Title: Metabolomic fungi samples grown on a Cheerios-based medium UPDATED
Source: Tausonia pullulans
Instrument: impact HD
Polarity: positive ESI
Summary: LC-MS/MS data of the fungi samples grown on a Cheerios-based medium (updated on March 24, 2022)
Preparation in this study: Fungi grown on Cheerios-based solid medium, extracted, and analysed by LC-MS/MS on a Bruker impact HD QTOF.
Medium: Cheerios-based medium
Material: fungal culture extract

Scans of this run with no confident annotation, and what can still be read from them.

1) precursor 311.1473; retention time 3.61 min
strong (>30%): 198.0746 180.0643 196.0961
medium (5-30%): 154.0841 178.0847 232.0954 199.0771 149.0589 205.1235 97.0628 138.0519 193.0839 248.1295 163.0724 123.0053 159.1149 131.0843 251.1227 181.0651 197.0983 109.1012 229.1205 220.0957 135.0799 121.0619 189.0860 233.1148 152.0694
Best ion formula, uncertain: C16H23O6+. A better scan would help confirm this.

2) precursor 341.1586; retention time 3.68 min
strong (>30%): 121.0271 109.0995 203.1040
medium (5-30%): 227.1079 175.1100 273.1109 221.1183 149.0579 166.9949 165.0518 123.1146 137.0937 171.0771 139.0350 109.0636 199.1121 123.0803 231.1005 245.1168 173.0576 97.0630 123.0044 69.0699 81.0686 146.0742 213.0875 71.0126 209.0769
Best ion formula, uncertain: C17H25O7+. Estimated probability 0.59.
Peak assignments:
  m/z 69.0699 C5H9+
  m/z 71.0126 C3H3O2+
  m/z 81.0686 C6H9+
  m/z 97.0630 C6H9O+
  m/z 109.0636 C7H9O+
  m/z 109.0995 C8H13+
  m/z 121.0271 C7H5O2+
  m/z 149.0579 C9H9O2+
  m/z 173.0576 C11H9O2+
  m/z 175.1100 C12H15O+
  m/z 203.1040 C13H15O2+
  m/z 231.1005 C14H15O3+
  m/z 273.1109 C16H17O4+ (loss of CH8O3)

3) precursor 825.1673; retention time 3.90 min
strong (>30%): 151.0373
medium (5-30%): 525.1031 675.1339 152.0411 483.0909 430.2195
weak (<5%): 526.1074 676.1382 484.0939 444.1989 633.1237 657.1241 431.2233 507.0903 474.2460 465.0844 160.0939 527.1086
Best ion formula, uncertain: C42H33O18+. Estimated probability 0.70.
Peak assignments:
  m/z 151.0373 C8H7O3+
Chance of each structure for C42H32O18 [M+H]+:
  Diazaphilonic acid, Cc1cc(O)cc(O)c1C(=O)OC1(C)C(=O)C=C2C=C(C3C4=C(CC(C(=O)O)C3C(=O)O)OC=C3C(=O)C(C)(OC(=O)c5c(C)cc(O)cc5O)C(=O)C=C34)OC=C2C1=O (43%)
  Cc1cc(O)cc(O)c1C(=O)OC1(C)C(=O)C=C2C=C(C3C4=C(CC(C(=O)O)C3C(=O)O)OC=C3C(=O)C(C)(OC(=O)c5cc(O)cc(O)c5C)C(=O)C=C34)OC=C2C1=O (12%)
  something else (45%)

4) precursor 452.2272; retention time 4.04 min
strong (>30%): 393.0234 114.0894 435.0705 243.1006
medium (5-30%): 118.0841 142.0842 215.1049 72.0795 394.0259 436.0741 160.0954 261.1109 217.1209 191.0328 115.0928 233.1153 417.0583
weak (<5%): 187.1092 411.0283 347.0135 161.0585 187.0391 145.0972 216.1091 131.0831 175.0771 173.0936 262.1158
Best ion formula, uncertain: C23H34NO8+.

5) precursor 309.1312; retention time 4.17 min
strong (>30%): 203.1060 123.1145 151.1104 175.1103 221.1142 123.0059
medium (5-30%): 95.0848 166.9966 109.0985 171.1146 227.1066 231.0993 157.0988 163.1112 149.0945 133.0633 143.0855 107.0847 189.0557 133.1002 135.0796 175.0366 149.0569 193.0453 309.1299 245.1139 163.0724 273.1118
C16H21O6+; most likely C16H20O6 as [M+H]+. No structure assigned. Estimated probability 0.92.
Peak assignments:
  m/z 95.0848 C7H11+
  m/z 107.0847 C8H11+
  m/z 133.0633 C9H9O+
  m/z 133.1002 C10H13+
  m/z 135.0796 C9H11O+
  m/z 149.0945 C10H13O+
  m/z 151.1104 C10H15O+
  m/z 157.0988 C12H13+
  m/z 171.1146 C13H15+
  m/z 175.0366 C10H7O3+
  m/z 175.1103 C12H15O+
  m/z 221.1142 C13H17O3+ (loss of C3H4O3)
  m/z 231.0993 C14H15O3+ (loss of C2H6O3)
  m/z 245.1139 C15H17O3+ (loss of CH2O2 + H2O)
  m/z 309.1299 C16H21O6+ (precursor)
Chance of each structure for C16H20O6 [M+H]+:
  nodulisporacid A, CCC(C)CC1(C)C=CC(=C2C(=O)OC(CC(=O)O)C2=O)O1 (18%)
  something else (82%)

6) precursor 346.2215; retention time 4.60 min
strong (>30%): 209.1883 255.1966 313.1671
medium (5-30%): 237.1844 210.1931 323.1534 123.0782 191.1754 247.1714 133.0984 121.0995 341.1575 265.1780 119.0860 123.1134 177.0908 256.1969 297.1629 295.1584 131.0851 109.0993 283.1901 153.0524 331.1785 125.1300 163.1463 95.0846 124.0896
Best ion formula, uncertain: C17H32NO6+. Another ion of the same compound would help confirm this.

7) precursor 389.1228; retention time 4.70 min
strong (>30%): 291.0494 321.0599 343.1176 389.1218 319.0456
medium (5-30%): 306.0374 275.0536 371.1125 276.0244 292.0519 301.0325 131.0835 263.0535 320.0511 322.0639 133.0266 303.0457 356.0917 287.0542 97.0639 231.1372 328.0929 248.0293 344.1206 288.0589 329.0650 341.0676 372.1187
Ion formula C20H21O8+; adduct and structure open. A better scan would help confirm this.

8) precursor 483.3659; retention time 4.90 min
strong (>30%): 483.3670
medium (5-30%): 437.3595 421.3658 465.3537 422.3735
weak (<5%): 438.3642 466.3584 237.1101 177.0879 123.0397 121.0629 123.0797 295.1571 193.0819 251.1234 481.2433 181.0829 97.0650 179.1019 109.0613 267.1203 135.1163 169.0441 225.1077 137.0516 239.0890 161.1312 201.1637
Mass differences fit H2O to 465.3537. Small ions: 161.1312 C12H17+, 135.1163 C10H15+, 123.0797 C8H11O+.
